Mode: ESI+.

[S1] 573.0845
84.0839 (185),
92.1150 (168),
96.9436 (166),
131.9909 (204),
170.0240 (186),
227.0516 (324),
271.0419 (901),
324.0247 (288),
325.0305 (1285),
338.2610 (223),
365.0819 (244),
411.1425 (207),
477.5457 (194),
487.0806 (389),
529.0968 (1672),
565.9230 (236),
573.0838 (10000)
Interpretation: The ion is C24H22NaO15+. This scan alone may not settle the call. Observed at 4.7 min.

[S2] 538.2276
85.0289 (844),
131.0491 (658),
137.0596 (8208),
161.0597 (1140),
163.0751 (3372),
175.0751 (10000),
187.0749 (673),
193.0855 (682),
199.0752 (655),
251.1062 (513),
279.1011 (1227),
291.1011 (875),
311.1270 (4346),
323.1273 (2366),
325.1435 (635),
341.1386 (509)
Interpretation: Tentatively COc1cc(C2Oc3c(OC)cc(C=CCO)cc3C2COC2OC(CO)C(O)C(O)C2O)ccc1O or a related isomer (C26H32O11, [M+NH4]+). Likely class: 2-arylbenzofuran flavonoids. Estimated probability 0.52. Observed at 4.7 min.
Candidates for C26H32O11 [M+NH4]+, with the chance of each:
Dehydrodiconiferyl alcohol 4-O-beta-D-glucopyranoside, COc1cc(C2Oc3c(OC)cc(C=CCO)cc3C2CO)ccc1OC1OC(CO)C(O)C(O)C1O, p=0.30
COc1cc(C2Oc3c(OC)cc(C=CCO)cc3C2COC2OC(CO)C(O)C(O)C2O)ccc1O, p=0.05
COc1cc(C2Oc3c(OC)cc(C=CCOC4OC(CO)C(O)C(O)C4O)cc3C2CO)ccc1O, p=0.05
not listed, p=0.60
Peaks:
85.0289 C4H5O2+
131.0491 C9H7O+
137.0596 C8H9O2+
161.0597 C10H9O2+
163.0751 C10H11O2+
175.0751 C11H11O2+
187.0749 C12H11O2+
193.0855 C11H13O3+
199.0752 C13H11O2+
251.1062 C17H15O2+
279.1011 C18H15O3+
291.1011 C19H15O3+
311.1270 C19H19O4+
325.1435 C20H21O4+
341.1386 C20H21O5+ (loss of C6H15NO6)

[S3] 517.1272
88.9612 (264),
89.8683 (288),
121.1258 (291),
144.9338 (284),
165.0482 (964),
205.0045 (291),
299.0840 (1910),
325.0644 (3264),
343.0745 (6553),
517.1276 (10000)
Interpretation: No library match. Candidate ion formulas, none certain: C24H25N2O9S+ (score 0.44, explains 73%). Observed at 4.8 min.

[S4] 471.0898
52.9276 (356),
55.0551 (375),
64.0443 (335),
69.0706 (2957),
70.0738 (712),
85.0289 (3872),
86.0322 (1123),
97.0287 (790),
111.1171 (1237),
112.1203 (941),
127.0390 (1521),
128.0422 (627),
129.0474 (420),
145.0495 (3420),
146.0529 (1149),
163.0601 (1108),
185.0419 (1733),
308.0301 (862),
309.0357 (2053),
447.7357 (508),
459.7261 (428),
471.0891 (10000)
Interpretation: Ion C21H20NaO11+, likely [M+Na]+ of C21H20O11; structure open. Estimated probability 0.79. Observed at 4.8 min.
Candidates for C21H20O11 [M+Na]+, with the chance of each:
Cyanidin 3-Galactoside, [O-]c1cc(-c2[o+]c3cc(O)cc(O)c3cc2OC2OC(CO)C(O)C(O)C2O)ccc1O, p=0.23
Kaempferol-3-O-glucoside, O=c1c(OC2OC(CO)C(O)C(O)C2O)c(-c2ccc(O)cc2)oc2cc(O)cc(O)c12, p=0.09
O=C1c2c(O)cc(O)cc2OC2Oc3cc(OC4OC(CO)C(O)C(O)C4O)ccc3C12, p=0.05
not listed, p=0.63
Peaks:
55.0551 C4H7+
69.0706 C5H9+
85.0289 C4H5O2+
97.0287 C5H5O2+
127.0390 C6H7O3+
145.0495 C6H9O4+
163.0601 C6H11O5+
185.0419 C6H10NaO5+
308.0301 C15H9NaO6+•
471.0891 C21H20NaO11+ precursor

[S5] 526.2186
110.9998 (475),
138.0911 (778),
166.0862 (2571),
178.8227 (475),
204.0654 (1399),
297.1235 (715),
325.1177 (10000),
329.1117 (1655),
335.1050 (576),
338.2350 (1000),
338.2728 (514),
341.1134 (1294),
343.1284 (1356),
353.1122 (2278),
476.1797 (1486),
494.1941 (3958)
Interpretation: Ion C27H32N3O8+, likely [M+H]+ of C27H31N3O8; structure open. Likely class: Tetrapyrroles and derivatives. Estimated probability 0.84. Observed at 4.9 min.
Peaks:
138.0911 C8H12NO+
166.0862 C9H12NO2+
204.0654 C11H10NO3+
297.1235 C17H17N2O3+
325.1177 C18H17N2O4+
329.1117 C14H19NO8+•
341.1134 C18H17N2O5+ (loss of C9H15NO3)
343.1284 C18H19N2O5+ (loss of C9H13NO3)
353.1122 C19H17N2O5+ (loss of C8H15NO3)
494.1941 C26H28N3O7+ (loss of CH4O)

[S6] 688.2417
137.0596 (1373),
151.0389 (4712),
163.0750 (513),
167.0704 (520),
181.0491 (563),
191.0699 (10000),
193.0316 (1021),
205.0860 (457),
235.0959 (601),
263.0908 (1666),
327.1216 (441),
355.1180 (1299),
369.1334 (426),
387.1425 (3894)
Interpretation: Best ion formula, uncertain: C34H42NO12S+. Estimated probability 0.53. Observed at 5.0 min.
Peaks:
137.0596 C8H9O2+
151.0389 C8H7O3+
163.0750 C10H11O2+
167.0704 C9H11O3+
181.0491 C9H9O4+
191.0699 C11H11O3+
193.0316 C10H9O2S+
205.0860 C12H13O3+
235.0959 C13H15O4+
263.0908 C14H15O5+
355.1180 C20H19O6+
369.1334 C21H21O6+
387.1425 C25H23O2S+

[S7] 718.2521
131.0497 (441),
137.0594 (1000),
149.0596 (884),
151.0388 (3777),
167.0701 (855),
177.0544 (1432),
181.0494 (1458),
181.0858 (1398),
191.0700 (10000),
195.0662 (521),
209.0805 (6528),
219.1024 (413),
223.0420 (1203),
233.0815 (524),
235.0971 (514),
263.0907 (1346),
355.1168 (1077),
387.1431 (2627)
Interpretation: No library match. Candidate ion formulas, none certain: C29H45NNaO18+ (score 0.61, explains 97%). If right, neutral C29H45NO18, [M+Na]+. Assuming C29H45NNaO18+: peaks explained: 387.1431 C21H23O7+, 355.1168 C20H19O6+, 263.0907 C14H15O5+, 235.0971 C13H15O4+, 233.0815 C13H13O4+, 223.0420 C5H12NaO8+, 219.1024 C13H15O3+, 209.0805 C11H13O4+, 195.0662 C10H11O4+, 191.0700 C11H11O3+, 181.0858 C10H13O3+, 181.0494 C9H9O4+, 177.0544 C10H9O3+, 167.0701 C9H11O3+, 151.0388 C8H7O3+, 149.0596 C9H9O2+, 137.0594 C8H9O2+, 131.0497 C9H7O+. Observed at 5.0 min.

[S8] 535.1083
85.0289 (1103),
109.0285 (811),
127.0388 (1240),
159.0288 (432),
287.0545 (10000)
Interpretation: [M+H]+ of C24H22O14; probably UNII-Y21Y84KXUM, O=C(O)CC(=O)OCC1OC(Oc2c(-c3ccc(O)cc3)oc3cc(O)cc(O)c3c2=O)C(O)C(O)C1O or a near isomer. Likely class: Flavonoids. Estimated probability 0.75. Observed at 5.0 min.
Candidates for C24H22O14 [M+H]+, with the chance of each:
UNII-Y21Y84KXUM, O=C(O)CC(=O)OCC1OC(Oc2c(-c3ccc(O)cc3)oc3cc(O)cc(O)c3c2=O)C(O)C(O)C1O, p=0.75
not listed, p=0.25
Peaks:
85.0289 C4H5O2+
109.0285 C6H5O2+
127.0388 C6H7O3+
159.0288 C6H7O5+
287.0545 C15H11O6+

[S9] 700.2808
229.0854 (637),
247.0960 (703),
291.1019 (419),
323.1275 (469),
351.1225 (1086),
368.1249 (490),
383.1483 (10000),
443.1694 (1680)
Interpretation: Best ion formula, uncertain: C32H46NO16+. Another ion of the same compound would help confirm this. Estimated probability 0.69. Observed at 5.1 min.
Peaks:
229.0854 C14H13O3+
247.0960 C14H15O4+
291.1019 C19H15O3+
323.1275 C20H19O4+
351.1225 C21H19O5+
383.1483 C22H23O6+
443.1694 C24H27O8+

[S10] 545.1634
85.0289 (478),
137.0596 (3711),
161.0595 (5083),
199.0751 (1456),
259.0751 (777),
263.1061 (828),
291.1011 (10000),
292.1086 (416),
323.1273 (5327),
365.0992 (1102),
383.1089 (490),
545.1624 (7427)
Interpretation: Best ion formula, uncertain: C25H30NaO12+. This scan alone may not settle the call. Estimated probability 0.65. Observed at 5.1 min.
Peaks:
85.0289 C4H5O2+
137.0596 C8H9O2+
161.0595 C10H9O2+
199.0751 C13H11O2+
259.0751 C18H11O2+
263.1061 C18H15O2+
291.1011 C19H15O3+
323.1273 C20H19O4+
365.0992 C19H18NaO6+ (loss of C6H12O6)
383.1089 C19H20NaO7+ (loss of C6H10O5)
545.1624 C25H30NaO12+ precursor

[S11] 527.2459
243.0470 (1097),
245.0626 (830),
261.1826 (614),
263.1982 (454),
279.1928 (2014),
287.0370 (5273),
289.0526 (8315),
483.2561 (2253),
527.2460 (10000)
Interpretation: Ion C24H40NaO11+, likely [M+Na]+ of C24H40O11; structure open. Estimated probability 0.89. Observed at 5.1 min.
Peaks:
243.0470 C8H12NaO7+
245.0626 C8H14NaO7+
261.1826 C15H26NaO2+
263.1982 C15H28NaO2+
279.1928 C15H28NaO3+
287.0370 C9H12NaO9+
289.0526 C9H14NaO9+
483.2561 C23H40NaO9+ (loss of CO2)
527.2460 C24H40NaO11+ precursor

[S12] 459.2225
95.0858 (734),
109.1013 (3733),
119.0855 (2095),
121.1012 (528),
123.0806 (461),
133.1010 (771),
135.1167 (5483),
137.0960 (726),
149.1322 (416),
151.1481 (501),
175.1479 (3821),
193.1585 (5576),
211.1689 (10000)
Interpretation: Tentatively CC1=CC(=O)CC(C)(C)C1CCC(C)OC1OC(COC(=O)CC(=O)O)C(O)C(O)C1O or a related isomer (C22H34O10, [M+H]+). Likely class: Fatty Acyls. Estimated probability 0.70. Observed at 5.2 min.
Candidates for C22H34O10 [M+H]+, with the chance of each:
CC1=CC(=O)CC(C)(C)C1CCC(C)OC1OC(COC(=O)CC(=O)O)C(O)C(O)C1O, p=0.70
not listed, p=0.30
Peaks:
95.0858 C7H11+
109.1013 C8H13+
119.0855 C9H11+
121.1012 C9H13+
123.0806 C8H11O+
133.1010 C10H13+
135.1167 C10H15+
137.0960 C9H13O+
149.1322 C11H17+
151.1481 C11H19+
175.1479 C13H19+
193.1585 C13H21O+
211.1689 C13H23O2+

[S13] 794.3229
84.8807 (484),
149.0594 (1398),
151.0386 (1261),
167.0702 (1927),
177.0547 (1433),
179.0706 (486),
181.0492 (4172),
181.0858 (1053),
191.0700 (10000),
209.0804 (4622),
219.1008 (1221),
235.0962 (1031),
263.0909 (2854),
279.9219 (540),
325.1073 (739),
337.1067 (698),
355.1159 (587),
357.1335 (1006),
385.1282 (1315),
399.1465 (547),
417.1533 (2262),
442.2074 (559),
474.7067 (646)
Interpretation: Ion C38H52NO17+, likely [M+NH4]+ of C38H48O17; structure open. Estimated probability 0.90. Observed at 5.2 min.
Peaks:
149.0594 C9H9O2+
151.0386 C8H7O3+
167.0702 C9H11O3+
177.0547 C10H9O3+
179.0706 C10H11O3+
181.0492 C9H9O4+
181.0858 C10H13O3+
191.0700 C11H11O3+
209.0804 C11H13O4+
219.1008 C13H15O3+
235.0962 C13H15O4+
263.0909 C14H15O5+
325.1073 C19H17O5+
337.1067 C20H17O5+
357.1335 C20H21O6+
385.1282 C21H21O7+
417.1533 C22H25O8+
442.2074 C21H32NO9+

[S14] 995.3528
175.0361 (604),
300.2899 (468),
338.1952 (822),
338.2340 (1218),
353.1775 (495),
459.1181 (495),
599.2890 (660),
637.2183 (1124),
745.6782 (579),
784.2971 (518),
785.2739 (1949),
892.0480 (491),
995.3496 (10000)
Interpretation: Best ion formula, uncertain: C48H60NaO21+. This scan alone may not settle the call. Observed at 5.3 min.

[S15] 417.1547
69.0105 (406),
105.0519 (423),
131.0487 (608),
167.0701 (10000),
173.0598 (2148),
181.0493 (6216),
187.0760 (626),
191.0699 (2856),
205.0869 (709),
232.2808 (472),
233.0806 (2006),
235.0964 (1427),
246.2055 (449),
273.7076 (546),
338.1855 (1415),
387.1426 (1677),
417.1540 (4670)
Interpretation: Tentatively Ciwujiatone, COc1cc(C(=O)C2COC(c3cc(OC)c(O)c(OC)c3)C2CO)cc(OC)c1O (C22H26O9, [M+H-H2O]+). Likely class: Furanoid lignans. Estimated probability 0.59. Observed at 5.3 min.
Candidates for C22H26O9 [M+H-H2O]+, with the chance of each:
Ciwujiatone, COc1cc(C(=O)C2COC(c3cc(OC)c(O)c(OC)c3)C2CO)cc(OC)c1O, p=0.59
COc1cc(C2OCC3C2COC3(O)c2cc(OC)c(O)c(OC)c2)cc(OC)c1O (in silico), p=0.03
not listed, p=0.38
Peaks:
131.0487 C9H7O+
167.0701 C9H11O3+
173.0598 C11H9O2+
181.0493 C9H9O4+
187.0760 C12H11O2+
191.0699 C11H11O3+
205.0869 C12H13O3+
233.0806 C13H13O4+ (loss of C9H12O4)
235.0964 C13H15O4+ (loss of C9H10O4)
387.1426 C21H23O7+ (loss of CH2O)
417.1540 C22H25O8+ precursor

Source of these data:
Species: Thunbergia mysorensis
Mass spectrometer: Orbitrap Fusion
Sample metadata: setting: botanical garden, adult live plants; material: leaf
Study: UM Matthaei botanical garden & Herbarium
